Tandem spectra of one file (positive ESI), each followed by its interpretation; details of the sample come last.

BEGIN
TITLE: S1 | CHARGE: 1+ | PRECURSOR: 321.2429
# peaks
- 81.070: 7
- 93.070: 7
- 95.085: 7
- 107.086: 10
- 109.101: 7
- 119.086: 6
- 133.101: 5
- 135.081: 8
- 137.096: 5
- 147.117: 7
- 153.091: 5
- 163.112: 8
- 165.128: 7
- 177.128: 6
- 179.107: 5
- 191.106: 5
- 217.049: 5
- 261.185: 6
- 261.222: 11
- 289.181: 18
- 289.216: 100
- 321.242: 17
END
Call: Precursor loses CH4O to 289.216, C2H4O2 to 261.222. Likely formula C20H32O3 ([M+H]+, ion C20H33O3+). Retention time: 10.7 min.

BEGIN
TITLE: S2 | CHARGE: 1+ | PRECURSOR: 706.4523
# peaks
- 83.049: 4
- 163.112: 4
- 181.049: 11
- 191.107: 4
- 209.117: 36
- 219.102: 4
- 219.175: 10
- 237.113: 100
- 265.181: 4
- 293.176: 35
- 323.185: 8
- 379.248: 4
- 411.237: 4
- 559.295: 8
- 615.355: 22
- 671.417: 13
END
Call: Best ion formula, uncertain: C39H64NO10+. Retention time: 10.8 min.

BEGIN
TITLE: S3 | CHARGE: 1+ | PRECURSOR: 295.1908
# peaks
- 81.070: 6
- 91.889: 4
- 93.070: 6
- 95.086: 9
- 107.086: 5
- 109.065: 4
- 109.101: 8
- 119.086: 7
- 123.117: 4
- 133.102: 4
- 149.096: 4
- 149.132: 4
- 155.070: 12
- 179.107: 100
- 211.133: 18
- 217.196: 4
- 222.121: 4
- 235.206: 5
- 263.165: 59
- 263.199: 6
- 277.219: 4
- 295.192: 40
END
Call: Precursor loses CH4O to 263.165. Likely formula C17H26O4 ([M+H]+, ion C17H27O4+). Retention time: 10.7 min.

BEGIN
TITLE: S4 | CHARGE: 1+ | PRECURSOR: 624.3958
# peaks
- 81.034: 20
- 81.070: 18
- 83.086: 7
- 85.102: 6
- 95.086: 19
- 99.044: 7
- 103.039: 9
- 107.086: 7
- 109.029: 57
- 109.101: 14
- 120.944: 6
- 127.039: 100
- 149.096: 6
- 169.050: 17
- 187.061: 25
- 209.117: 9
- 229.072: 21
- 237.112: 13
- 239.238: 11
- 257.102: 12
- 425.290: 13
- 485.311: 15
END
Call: Tentatively CCCCCCCCCCCCCCCC(=O)OC1C(O)C(COC(C)=O)OC(OCC(O)C(O)CO)C1OC(C)=O or a related isomer (C30H54O12, [M+NH4]+). Retention time: 10.7 min.
Structure candidates for C30H54O12 [M+NH4]+, most likely first: CCCCCCCCCCCCCCCC(=O)OC1C(O)C(COC(C)=O)OC(OCC(O)C(O)CO)C1OC(C)=O (0.09) | CCCCCCCCCCCCCCCC(=O)OC1C(OC(C)=O)C(CO)OC(OCC(O)C(O)CO)C1OC(C)=O (in silico) (0.03) | none of these (0.88)

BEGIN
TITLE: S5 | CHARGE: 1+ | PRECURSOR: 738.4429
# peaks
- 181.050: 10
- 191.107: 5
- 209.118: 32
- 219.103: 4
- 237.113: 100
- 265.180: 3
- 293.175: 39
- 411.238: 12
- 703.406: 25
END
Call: Precursor loses H2O + NH3 to 703.406. Formula candidates: C39H64NO12+, score 0.77. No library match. Retention time: 10.6 min.

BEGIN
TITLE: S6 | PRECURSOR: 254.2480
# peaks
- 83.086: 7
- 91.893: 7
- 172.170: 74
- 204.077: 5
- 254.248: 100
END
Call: Likely formula C16H31NO ([M+H]+, ion C16H32NO+). Retention time: 10.6 min.
Structure candidates for C16H31NO [M+H]+, most likely first: N-cyclohexyldecanamide, CCCCCCCCCC(=O)NC1CCCCC1 (0.18) | N-cyclohexyl-N-(2-ethylhexyl)acetamide, CCCCC(CC)CN(C(C)=O)C1CCCCC1 (0.03) | N-(3-methylcyclopentyl)decanamide, CCCCCCCCCC(=O)NC1CCC(C)C1 (0.03) | none of these (0.76)

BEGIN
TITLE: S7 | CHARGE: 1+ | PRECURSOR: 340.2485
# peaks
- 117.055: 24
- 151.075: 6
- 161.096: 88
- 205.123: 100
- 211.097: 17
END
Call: Best ion formula, uncertain: C19H34NO4+. Retention time: 10.7 min.

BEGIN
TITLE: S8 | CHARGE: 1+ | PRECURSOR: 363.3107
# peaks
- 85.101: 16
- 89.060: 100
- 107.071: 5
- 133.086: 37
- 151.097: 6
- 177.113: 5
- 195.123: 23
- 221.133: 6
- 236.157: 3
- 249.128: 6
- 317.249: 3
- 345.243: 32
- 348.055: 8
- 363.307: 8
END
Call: Tentatively 3,6,9,12-Tetraoxatetracosan-1-ol, CCCCCCCCCCCCOCCOCCOCCOCCO or a related isomer (C20H42O5, [M+H]+). Likely class: Organooxygen compounds. Retention time: 10.8 min.
Structure candidates for C20H42O5 [M+H]+, most likely first: 3,6,9,12-Tetraoxatetracosan-1-ol, CCCCCCCCCCCCOCCOCCOCCOCCO (0.62) | 2-[2-[2-[2-(3-methylundecoxy)ethoxy]ethoxy]ethoxy]ethanol, CCCCCCCCC(C)CCOCCOCCOCCOCCO (0.04) | none of these (0.34)

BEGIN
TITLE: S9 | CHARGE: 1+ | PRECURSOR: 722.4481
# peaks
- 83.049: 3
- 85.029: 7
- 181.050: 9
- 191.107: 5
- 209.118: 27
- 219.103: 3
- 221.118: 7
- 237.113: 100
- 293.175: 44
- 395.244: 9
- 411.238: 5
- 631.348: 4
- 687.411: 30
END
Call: Precursor loses H2O + NH3 to 687.411. Best ion formula, uncertain: C39H64NO11+. Retention time: 10.7 min.

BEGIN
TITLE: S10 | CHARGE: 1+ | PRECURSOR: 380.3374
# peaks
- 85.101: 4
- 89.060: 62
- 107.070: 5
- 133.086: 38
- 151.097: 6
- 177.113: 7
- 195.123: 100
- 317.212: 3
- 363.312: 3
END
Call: Tentatively 3,6,9,12-Tetraoxatetracosan-1-ol, CCCCCCCCCCCCOCCOCCOCCOCCO or a related isomer (C20H42O5, [M+NH4]+). Retention time: 10.5 min.
Structure candidates for C20H42O5 [M+NH4]+, most likely first: 3,6,9,12-Tetraoxatetracosan-1-ol, CCCCCCCCCCCCOCCOCCOCCOCCO (0.69) | 2-[2-[2-(2-dodecan-2-yloxyethoxy)ethoxy]ethoxy]ethanol, CCCCCCCCCCC(C)OCCOCCOCCOCCO (0.09) | 2-[2-[2-(2-dodecan-3-yloxyethoxy)ethoxy]ethoxy]ethanol, CCCCCCCCCC(CC)OCCOCCOCCOCCO (0.06) | none of these (0.16)

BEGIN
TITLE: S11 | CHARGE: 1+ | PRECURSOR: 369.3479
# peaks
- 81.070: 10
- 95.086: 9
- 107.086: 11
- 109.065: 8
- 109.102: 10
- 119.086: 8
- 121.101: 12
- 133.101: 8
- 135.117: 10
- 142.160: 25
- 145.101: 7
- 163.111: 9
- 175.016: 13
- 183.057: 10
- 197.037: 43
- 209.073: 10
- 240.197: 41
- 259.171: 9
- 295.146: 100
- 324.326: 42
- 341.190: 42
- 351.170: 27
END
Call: Precursor loses CH3NO to 324.326. Likely formula C22H44N2O2 ([M+H]+, ion C22H45N2O2+). Retention time: 10.7 min.

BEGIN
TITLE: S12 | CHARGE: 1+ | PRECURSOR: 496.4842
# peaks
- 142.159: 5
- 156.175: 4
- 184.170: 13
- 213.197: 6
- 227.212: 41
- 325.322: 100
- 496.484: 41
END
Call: Likely formula C30H61N3O2 ([M+H]+, ion C30H62N3O2+). Retention time: 10.6 min.

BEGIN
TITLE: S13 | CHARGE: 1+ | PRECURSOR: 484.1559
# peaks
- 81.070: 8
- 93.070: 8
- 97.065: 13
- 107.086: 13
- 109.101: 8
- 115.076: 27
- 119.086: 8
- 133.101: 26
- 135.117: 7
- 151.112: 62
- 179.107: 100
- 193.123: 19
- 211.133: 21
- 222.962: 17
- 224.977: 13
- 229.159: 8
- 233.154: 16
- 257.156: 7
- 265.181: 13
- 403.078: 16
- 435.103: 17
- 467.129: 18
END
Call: Precursor loses NH3 to 467.129. Small ions: 151.112 C10H15O+, 133.101 C10H13+, 115.076 C6H11O2+. No confident formula. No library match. Retention time: 10.5 min.

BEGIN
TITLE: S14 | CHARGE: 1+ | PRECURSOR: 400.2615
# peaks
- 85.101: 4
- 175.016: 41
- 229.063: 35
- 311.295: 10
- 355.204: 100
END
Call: Precursor loses C2H7N to 355.204. Formula candidates: C21H39NO4P+, score 0.87. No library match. Retention time: 10.6 min.

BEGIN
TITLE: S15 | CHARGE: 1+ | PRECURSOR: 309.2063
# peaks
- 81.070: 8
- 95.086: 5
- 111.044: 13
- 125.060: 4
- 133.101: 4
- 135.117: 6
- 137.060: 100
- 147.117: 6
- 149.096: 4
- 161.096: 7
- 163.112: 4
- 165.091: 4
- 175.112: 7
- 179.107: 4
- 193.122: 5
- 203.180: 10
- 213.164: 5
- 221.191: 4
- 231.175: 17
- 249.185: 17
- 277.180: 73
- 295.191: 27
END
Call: Precursor loses CH4O to 277.180, C2H4O2 to 249.185. Likely formula C18H28O4 ([M+H]+, ion C18H29O4+). Retention time: 10.6 min.

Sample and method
Source given for the study: Ocean Environmental Samples
Acquired on: Q Exactive
Study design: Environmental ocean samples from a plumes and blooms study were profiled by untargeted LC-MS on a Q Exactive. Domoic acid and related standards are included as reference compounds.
Method: Q Exactive LC-MS
Dataset: 220420 PlumesBlooms EnvMetabOrbi
MassIVE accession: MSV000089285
